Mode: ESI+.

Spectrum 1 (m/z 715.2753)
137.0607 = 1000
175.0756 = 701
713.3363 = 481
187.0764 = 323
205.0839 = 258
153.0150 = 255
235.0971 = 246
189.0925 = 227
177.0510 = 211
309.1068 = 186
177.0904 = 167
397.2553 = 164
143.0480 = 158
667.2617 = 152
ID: Formula: undetermined. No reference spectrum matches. RT 250 s.

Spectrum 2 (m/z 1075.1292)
153.0176 = 1000 (C7H5O4+)
305.0276 = 671 (C14H9O8+)
306.0303 = 114
262.0385 = 68
279.0516 = 63
154.0194 = 58
431.0572 = 53
233.0474 = 50
583.0736 = 50
1075.1422 = 37
432.0691 = 33
205.0859 = 33
138.0205 = 31
155.0312 = 31
ID: Best ion formula, uncertain: C48H35O29+. Class: Tannins. RT 251 s.

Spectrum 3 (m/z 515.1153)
407.0580 = 1000
363.0676 = 663 (C15H16NaO9+ (C8H8O3 lost))
408.0674 = 196
159.0026 = 192
271.0387 = 143
515.1088 = 100
105.0677 = 99
513.2957 = 90
185.0540 = 81
321.0579 = 80 (C13H14NaO8+ (C10H10O4 lost))
191.1090 = 80
227.0575 = 76
192.1410 = 74
167.0691 = 72 (C9H11O3+)
ID: C23H24NaO12+; most likely C23H24O12 as [M+Na]+. No structure assigned. This scan alone may not settle the call. RT 260 s.

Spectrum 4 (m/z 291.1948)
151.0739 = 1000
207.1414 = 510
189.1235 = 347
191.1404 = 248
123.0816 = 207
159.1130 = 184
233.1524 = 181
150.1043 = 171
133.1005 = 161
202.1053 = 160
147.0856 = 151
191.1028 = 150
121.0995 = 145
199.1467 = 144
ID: Best ion formula, uncertain: C18H27O3+. Some main peaks are unassigned, so the spectrum may be mixed. RT 282 s.

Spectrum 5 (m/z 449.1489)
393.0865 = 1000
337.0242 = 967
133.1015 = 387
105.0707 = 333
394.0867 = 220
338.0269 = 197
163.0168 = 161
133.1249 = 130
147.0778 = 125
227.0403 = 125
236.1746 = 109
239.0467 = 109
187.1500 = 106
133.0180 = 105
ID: Mass differences fit C4H8 to 393.0865. Low-mass fragments fit 133.1015 C10H13+, 105.0707 C8H9+. Formula: undetermined. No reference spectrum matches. RT 287 s.

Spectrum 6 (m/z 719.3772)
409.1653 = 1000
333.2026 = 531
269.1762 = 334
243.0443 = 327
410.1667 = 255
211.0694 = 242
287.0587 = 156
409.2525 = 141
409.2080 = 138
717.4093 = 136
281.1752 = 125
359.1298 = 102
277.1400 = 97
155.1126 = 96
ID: Formula: undetermined. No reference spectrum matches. RT 305 s.

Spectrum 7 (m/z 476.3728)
337.2719 = 1000 (C21H37O3+ (C8H13NO lost))
338.2783 = 184
121.1011 = 164 (C9H13+)
189.1632 = 146 (C14H21+)
306.2792 = 95 (C20H36NO+ (C9H14O3 lost))
161.1347 = 91
95.0850 = 87 (C7H11+)
347.1521 = 86
299.1123 = 81
147.1168 = 74 (C11H15+)
135.1157 = 70 (C10H15+)
300.1202 = 69
203.1751 = 68
159.1183 = 63
ID: Best ion formula, uncertain: C29H50NO4+. RT 343 s.

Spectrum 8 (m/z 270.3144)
270.3151 = 1000 (C18H40N+ precursor)
158.1903 = 291 (C10H24N+ (C8H16 lost))
159.1934 = 34
156.1720 = 27
148.0886 = 9
147.1165 = 9
157.1077 = 8
105.0617 = 8
213.1242 = 7
124.9636 = 7
160.2001 = 7
137.0927 = 6
167.9739 = 6
133.8230 = 6
ID: Best ion formula, uncertain: C18H40N+. This scan alone may not settle the call. RT 345 s.

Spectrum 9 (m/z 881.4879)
259.2069 = 1000 (C18H27O+)
281.1754 = 605 (C16H25O4+)
539.3740 = 601 (C34H51O5+)
333.2407 = 410 (C21H33O3+)
557.3878 = 314 (C27H57O11+)
161.1336 = 285
147.1165 = 254 (C11H15+)
241.1943 = 249 (C18H25+)
820.3742 = 230
279.1573 = 193 (C16H23O4+)
171.1154 = 185
133.0984 = 178
260.2102 = 166
207.1366 = 165 (C13H19O2+)
ID: Best ion formula, uncertain: C46H73O16+. RT 351 s.

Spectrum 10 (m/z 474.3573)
189.1630 = 1000 (C14H21+)
421.3077 = 929 (C29H41O2+ (2 H2O + NH3 lost))
241.1596 = 915 (C17H21O+)
403.3010 = 667 (C29H39O+ (H9NO3 lost))
133.0984 = 563
190.1688 = 560
119.0839 = 555
439.3229 = 538
107.0852 = 524 (C8H11+)
121.1012 = 522 (C9H13+)
173.1327 = 513 (C13H17+)
157.1022 = 507
135.1201 = 467
95.0867 = 458
ID: Best ion formula, uncertain: C29H48NO4+. RT 356 s.

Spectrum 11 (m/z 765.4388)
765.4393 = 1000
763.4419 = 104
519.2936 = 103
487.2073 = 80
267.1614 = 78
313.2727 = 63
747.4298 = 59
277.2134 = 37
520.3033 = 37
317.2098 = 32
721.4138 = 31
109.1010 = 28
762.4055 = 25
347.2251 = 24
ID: Mass differences fit H2O to 747.4298. Low-mass fragments fit 109.1010 C8H13+. Formula: undetermined. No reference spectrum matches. RT 372 s.

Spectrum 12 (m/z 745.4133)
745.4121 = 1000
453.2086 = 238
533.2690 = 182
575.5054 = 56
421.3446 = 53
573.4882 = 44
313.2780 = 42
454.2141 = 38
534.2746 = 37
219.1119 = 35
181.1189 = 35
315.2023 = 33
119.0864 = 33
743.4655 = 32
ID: Formula: undetermined. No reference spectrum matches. RT 381 s.

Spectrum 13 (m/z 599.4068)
221.1541 = 1000 (C14H21O2+)
165.0918 = 500 (C10H13O2+)
203.1420 = 268 (C14H19O+)
157.0998 = 246
287.1979 = 209
599.4139 = 172 (C40H55O4+ precursor)
133.1014 = 164 (C10H13+)
247.1669 = 159
145.0992 = 145
222.1584 = 141
147.0801 = 138 (C10H11O+)
171.1221 = 126
183.1144 = 112
427.2930 = 99
ID: Best ion formula, uncertain: C40H55O4+. RT 382 s.

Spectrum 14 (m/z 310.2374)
107.0491 = 1000 (C7H7O+)
149.0609 = 147
181.0956 = 113
135.1089 = 83
105.0723 = 73
219.1821 = 69
199.1501 = 67
121.0672 = 64
163.1122 = 64 (C11H15O+ (C7H17NO2 lost))
182.0887 = 63
183.0331 = 59
220.1677 = 59
182.9525 = 57
233.1940 = 56
ID: Best ion formula, uncertain: C18H32NO3+. RT 396 s.

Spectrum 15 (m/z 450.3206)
173.1321 = 1000 (C13H17+)
255.2105 = 245 (C19H27+ (C7H17NO5 lost))
174.1357 = 164
185.1333 = 150 (C14H17+)
327.2330 = 83
186.1390 = 75
125.1307 = 55
133.1032 = 50
119.0830 = 46
131.0892 = 45
163.0749 = 43 (C10H11O2+)
431.2507 = 43
161.0968 = 41 (C11H13O+)
159.0844 = 40
ID: Best ion formula, uncertain: C26H44NO5+. RT 399 s.

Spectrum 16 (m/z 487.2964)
375.1715 = 1000 (C21H28O4P+ (C8H16 lost))
319.1086 = 858 (C17H20O4P+ (C12H24 lost))
263.0462 = 493 (C13H12O4P+)
376.1745 = 242
320.1115 = 199
431.2351 = 108 (C25H36O4P+ (C4H8 lost))
264.0497 = 104
337.1163 = 45
393.1811 = 34
432.2357 = 32
377.1729 = 30
281.0543 = 24
321.1177 = 20
ID: Tentatively CC(C)(C)c1cc2c(c(C(C)(C)C)c1)OP(=O)(O)Oc1c(cc(C(C)(C)C)cc1C(C)(C)C)C2 (C29H43O4P, [M+H]+). RT 408 s.
Ranked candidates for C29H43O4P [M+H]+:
  CC(C)(C)c1cc2c(c(C(C)(C)C)c1)OP(=O)(O)Oc1c(cc(C(C)(C)C)cc1C(C)(C)C)C2 0.53
  CC(C)(C)c1ccc2c(C(C)(C)C)c1Cc1c(C(C)(C)C)ccc(c1C(C)(C)C)OP(=O)(O)O2 0.04
  COP1(=O)Oc2c(cc(C(C)(C)C)cc2C(C)(C)C)-c2cc(C(C)(C)C)cc(C(C)(C)C)c2O1 0.04
  CC(C)(C)c1cc2c(c(C(C)(C)C)c1)Cc1c(cc(C(C)(C)C)cc1C(C)(C)C)OP(=O)(O)O2 0.04
  none of these 0.35

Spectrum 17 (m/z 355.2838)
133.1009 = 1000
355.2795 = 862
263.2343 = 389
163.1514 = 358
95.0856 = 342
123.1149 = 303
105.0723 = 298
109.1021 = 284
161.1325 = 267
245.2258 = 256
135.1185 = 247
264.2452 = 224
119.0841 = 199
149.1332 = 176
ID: Low-mass fragments fit 149.1332 C11H17+, 133.1009 C10H13+, 95.0856 C7H11+. Formula: undetermined. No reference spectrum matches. RT 418 s.

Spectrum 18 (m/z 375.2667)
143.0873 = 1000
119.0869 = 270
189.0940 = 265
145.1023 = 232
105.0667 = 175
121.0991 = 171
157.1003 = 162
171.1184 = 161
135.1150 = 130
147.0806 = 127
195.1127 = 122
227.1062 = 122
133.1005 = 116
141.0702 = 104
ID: Low-mass fragments fit 157.1003 C12H13+, 141.0702 C11H9+, 133.1005 C10H13+. Formula: undetermined. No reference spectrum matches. RT 419 s.

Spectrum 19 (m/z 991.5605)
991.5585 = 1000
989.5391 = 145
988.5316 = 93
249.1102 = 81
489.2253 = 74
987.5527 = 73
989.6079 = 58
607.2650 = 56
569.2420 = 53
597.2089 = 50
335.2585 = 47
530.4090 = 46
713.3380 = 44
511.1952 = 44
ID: Formula: undetermined. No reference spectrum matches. RT 421 s.

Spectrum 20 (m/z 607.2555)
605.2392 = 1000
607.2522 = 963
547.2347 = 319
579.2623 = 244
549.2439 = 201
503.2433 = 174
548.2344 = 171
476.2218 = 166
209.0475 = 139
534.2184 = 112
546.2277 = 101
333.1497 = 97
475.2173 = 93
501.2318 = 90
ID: Best ion formula, uncertain: C35H35N4O6+. RT 424 s.

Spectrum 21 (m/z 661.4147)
661.4136 = 1000
589.3574 = 160
476.2721 = 54
462.2548 = 53 (C22H37N3NaO6+ (C11H21NO2 lost))
590.3635 = 51
561.4097 = 28
222.1074 = 26 (C7H16N3O5+)
534.3132 = 21
548.3272 = 20 (C27H47N3NaO7+ (C6H11NO lost))
517.3916 = 16
659.4061 = 16
477.2726 = 16
349.2101 = 15
377.2025 = 14
ID: C33H58N4NaO8+; most likely C33H58N4O8 as [M+Na]+. No structure assigned. RT 426 s.
Ranked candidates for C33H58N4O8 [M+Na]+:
  CC(C)CC1NC(=O)C(C(C)C)NC(=O)CC(C)COC(=O)C(CC(C)C)N(C)C(=O)C(C(C)C)NC(=O)C(C(C)C)OC1=O 0.14
  Sporidesmolide-I, CC(C)CC1N=C(O)C(C(C)C)N=C(O)C(C(C)C)OC(=O)C(CC(C)C)N(C)C(=O)C(C(C)C)N=C(O)C(C(C)C)OC1=O 0.05
  none of these 0.81

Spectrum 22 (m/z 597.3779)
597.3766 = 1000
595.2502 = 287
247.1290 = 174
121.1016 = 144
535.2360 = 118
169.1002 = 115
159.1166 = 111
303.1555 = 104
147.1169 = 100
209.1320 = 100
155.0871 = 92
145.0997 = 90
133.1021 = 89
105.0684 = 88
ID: Low-mass fragments fit 169.1002 C13H13+, 159.1166 C12H15+, 147.1169 C11H15+, 121.1016 C9H13+. Formula: undetermined. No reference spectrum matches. RT 428 s.

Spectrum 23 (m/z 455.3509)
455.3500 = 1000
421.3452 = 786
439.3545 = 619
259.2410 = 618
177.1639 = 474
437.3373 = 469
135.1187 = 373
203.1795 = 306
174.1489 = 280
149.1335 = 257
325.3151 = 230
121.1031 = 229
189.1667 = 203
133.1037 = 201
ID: Ion formula C30H47O3+; adduct and structure open. RT 445 s.

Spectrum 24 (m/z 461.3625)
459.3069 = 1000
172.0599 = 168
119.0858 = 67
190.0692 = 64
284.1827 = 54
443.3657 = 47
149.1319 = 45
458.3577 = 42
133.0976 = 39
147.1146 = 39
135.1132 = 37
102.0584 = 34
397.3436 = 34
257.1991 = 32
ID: Best ion formula, uncertain: C29H49O4+. Some main peaks are unassigned, so the spectrum may be mixed. RT 449 s.

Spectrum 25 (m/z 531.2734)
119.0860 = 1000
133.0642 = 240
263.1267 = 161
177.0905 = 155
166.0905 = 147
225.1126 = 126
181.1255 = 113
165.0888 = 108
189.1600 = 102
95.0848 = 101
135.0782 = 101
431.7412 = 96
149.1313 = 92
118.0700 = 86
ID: Low-mass fragments fit 119.0860 C9H11+, 95.0848 C7H11+. Formula: undetermined. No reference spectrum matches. RT 450 s.

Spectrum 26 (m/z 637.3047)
581.2438 = 1000 (C29H43O8P2+ (C4H8 lost))
525.1769 = 461 (C25H35O8P2+ (C8H16 lost))
337.0232 = 375 (C11H15O8P2+)
393.0862 = 318 (C15H23O8P2+)
552.2720 = 282
637.3016 = 271 (C33H51O8P2+ precursor)
582.2412 = 261
469.1133 = 96
553.2723 = 81
551.2621 = 76
239.0471 = 75 (C11H12O4P+)
493.2583 = 69
550.2542 = 68
526.1799 = 67
ID: Best ion formula, uncertain: C33H51O8P2+. RT 457 s.
Ranked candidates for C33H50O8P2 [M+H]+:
  CC(C)(C)c1ccc(OP2(=O)OCC3(CO2)COP(=O)(Oc2ccc(C(C)(C)C)cc2C(C)(C)C)OC3)c(C(C)(C)C)c1 0.47
  none of these 0.53

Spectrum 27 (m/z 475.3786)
171.1007 = 1000 (C9H15O3+)
109.1025 = 517
125.0980 = 455
205.1949 = 363 (C15H25+)
121.1012 = 346 (C9H13+)
107.0876 = 337
163.1448 = 292
149.1323 = 289 (C11H17+)
135.1189 = 215
172.1058 = 214
123.1166 = 207 (C9H15+)
287.2679 = 195
175.1490 = 194 (C13H19+)
137.1328 = 176 (C10H17+)
ID: Best ion formula, uncertain: C30H51O4+. RT 459 s.
Ranked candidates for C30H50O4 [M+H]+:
  eichlerianic acid, C=C(C)C1CCC2(C)C(CCC3C(C4(C)CCC(C(C)(C)O)O4)CCC32C)C1(C)CCC(=O)O 0.20
  20S,24S-epoxy-25-hydroxy-A-homo-4-oxadammaran-3-one, CC(C)(O)C1CCC(C)(C2CCC3(C)C2CCC2C4(C)CCC(=O)OC(C)(C)C4CCC23C)O1 0.04
  none of these 0.76

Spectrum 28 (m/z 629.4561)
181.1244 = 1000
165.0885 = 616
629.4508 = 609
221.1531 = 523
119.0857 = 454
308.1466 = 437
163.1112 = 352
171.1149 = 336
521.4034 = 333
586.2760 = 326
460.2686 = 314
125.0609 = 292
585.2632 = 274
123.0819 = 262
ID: Ion formula C42H61O4+; adduct and structure open. This scan alone may not settle the call. Some main peaks are unassigned, so the spectrum may be mixed. RT 462 s.

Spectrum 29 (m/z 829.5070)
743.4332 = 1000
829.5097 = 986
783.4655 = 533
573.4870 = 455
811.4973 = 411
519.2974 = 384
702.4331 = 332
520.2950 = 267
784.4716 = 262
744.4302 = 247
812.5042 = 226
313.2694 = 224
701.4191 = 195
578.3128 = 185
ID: Mass differences fit H2O to 811.4973, C2H6O to 783.4655. Formula: undetermined. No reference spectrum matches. RT 470 s.

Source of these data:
Organism or sample type: Acer (maple)
Mass spectrometer: maXis
Sample metadata: extract: DCM:MeOH 2:1; material: maple leaves; method: maXis Q-TOF, C18, positive ESI
Project: 3DAtta texana fungus garden
Repository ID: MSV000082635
